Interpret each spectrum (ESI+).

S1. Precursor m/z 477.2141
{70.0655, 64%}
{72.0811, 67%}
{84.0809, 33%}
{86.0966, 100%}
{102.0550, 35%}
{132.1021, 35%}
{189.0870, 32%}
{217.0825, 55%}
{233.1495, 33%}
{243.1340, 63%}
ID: Fragments with one fitting formula: 102.0550 C4H8NO2+, 86.0966 C5H12N+, 84.0809 C5H10N+, 72.0811 C4H10N+, 70.0655 C4H8N+. Formula: undetermined. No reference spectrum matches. RT 1.5 min.

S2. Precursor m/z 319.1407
{70.0655, 50%} <C4H8N+>
{72.0811, 93%} <C4H10N+>
{84.0810, 51%} <C5H10N+>
{86.0966, 93%} <C5H12N+>
{120.0808, 48%}
{132.0808, 100%} <C9H10N+ (loss of C6H9N3O4)>
{173.1287, 52%}
{187.0866, 77%} <C11H11N2O+ (loss of C4H8N2O3)>
{216.1134, 87%} <C12H14N3O+ (loss of C3H5NO3)>
{244.1082, 55%} <C13H14N3O2+ (loss of C2H5NO2)>
ID: Tentatively NCC(=O)NC(Cc1c[nH]c2ccccc12)C(=O)NCC(=O)O or a related isomer (C15H18N4O4, [M+H]+). Confidence 0.55. RT 1.4 min.
Candidates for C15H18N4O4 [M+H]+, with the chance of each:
  NCC(=O)NC(Cc1c[nH]c2ccccc12)C(=O)NCC(=O)O: 0.55
  not listed: 0.45

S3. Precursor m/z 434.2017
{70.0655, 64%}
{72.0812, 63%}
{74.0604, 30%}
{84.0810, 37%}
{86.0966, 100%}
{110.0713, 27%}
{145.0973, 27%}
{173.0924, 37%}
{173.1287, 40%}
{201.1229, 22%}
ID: Fragments with one fitting formula: 86.0966 C5H12N+, 84.0810 C5H10N+, 74.0604 C3H8NO+, 72.0812 C4H10N+, 70.0655 C4H8N+. Formula: undetermined. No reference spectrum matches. RT 1.5 min.

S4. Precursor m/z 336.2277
{70.0655, 32%} <C4H8N+>
{72.0811, 30%} <C4H10N+>
{84.0810, 24%} <C5H10N+>
{86.0966, 37%} <C5H12N+>
{107.0492, 12%} <C7H7O+>
{129.1024, 16%} <C6H13N2O+>
{136.0758, 8%} <C8H10NO+>
{206.1177, 100%} <C12H16NO2+ (loss of C6H14N2O)>
{207.1214, 14%}
{336.2281, 76%} <precursor>
ID: Likely formula C18H29N3O3 ([M+H]+, ion C18H30N3O3+). Confidence 0.75. RT 1.4 min.
Candidates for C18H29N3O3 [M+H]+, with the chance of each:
  CC(=O)NCCCCNCCCNC(=O)CCc1ccc(O)cc1 (in silico): 0.15
  CC(=O)NCCCNCCCCNC(=O)CCc1ccc(O)cc1 (in silico): 0.03
  not listed: 0.82

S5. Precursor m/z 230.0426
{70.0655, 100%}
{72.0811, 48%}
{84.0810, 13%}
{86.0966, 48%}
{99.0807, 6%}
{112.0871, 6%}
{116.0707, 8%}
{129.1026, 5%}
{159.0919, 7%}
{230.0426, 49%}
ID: Ion formula C10H9NNaO4+; adduct and structure open. This ion alone may not settle the call. RT 1.6 min.

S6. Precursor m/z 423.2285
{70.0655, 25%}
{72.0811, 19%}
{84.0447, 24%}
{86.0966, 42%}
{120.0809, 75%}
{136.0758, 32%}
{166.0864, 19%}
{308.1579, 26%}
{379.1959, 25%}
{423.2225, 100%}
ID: Fragments with one fitting formula: 86.0966 C5H12N+, 84.0447 C4H6NO+, 72.0811 C4H10N+, 70.0655 C4H8N+. Formula: undetermined. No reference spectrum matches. RT 1.4 min.

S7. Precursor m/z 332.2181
{70.0655, 19%} <C4H8N+>
{72.0811, 18%} <C4H10N+>
{84.0810, 17%} <C5H10N+>
{86.0966, 100%} <C5H12N+>
{116.0704, 8%} <C5H10NO2+>
{149.0599, 56%} <C9H9O2+ (loss of C6H21N3O3)>
{199.1806, 36%} <C11H23N2O+ (loss of C4H7NO4)>
{227.1761, 12%} <C12H23N2O2+ (loss of C3H7NO3)>
{269.1498, 8%} <C13H21N2O4+ (loss of C2H9NO)>
{315.1560, 9%}
ID: Tentatively Leu-Ile-Ser, CCC(C)C(NC(=O)C(N)CC(C)C)C(=O)NC(CO)C(=O)O or a related isomer (C15H29N3O5, [M+H]+). Confidence 0.50. RT 1.3 min.
Candidates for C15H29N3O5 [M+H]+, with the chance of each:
  Leu-Leu-Ser, CC(C)CC(N)C(=O)NC(CC(C)C)C(=O)NC(CO)C(=O)O: 0.15
  Ile-Leu-Ser, CCC(C)C(N)C(=O)NC(CC(C)C)C(=O)NC(CO)C(=O)O: 0.07
  Leu-Ile-Ser, CCC(C)C(NC(=O)C(N)CC(C)C)C(=O)NC(CO)C(=O)O: 0.06
  not listed: 0.72

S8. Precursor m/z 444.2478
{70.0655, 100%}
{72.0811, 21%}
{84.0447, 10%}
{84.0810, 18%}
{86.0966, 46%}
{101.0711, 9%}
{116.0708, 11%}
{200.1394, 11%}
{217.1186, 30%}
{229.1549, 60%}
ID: Fragments with one fitting formula: 116.0708 C5H10NO2+, 101.0711 C4H9N2O+, 86.0966 C5H12N+, 84.0810 C5H10N+, 84.0447 C4H6NO+, 72.0811 C4H10N+, 70.0655 C4H8N+. Formula: undetermined. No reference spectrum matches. RT 1.5 min.

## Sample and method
Species: Mus musculus
Instrument: QExactive
Study design: Male DBA/2J mice were treated chronically with paroxetine, an SSRI antidepressant, or vehicle for two weeks. Fecal pellets were collected after 1 and 2 weeks to test how the drug changes the fecal metabolome, especially bile acids.
Strain: DBA/2J
Material: feces
Time: 2 weeks
Project: Mouse Paroxetine administration
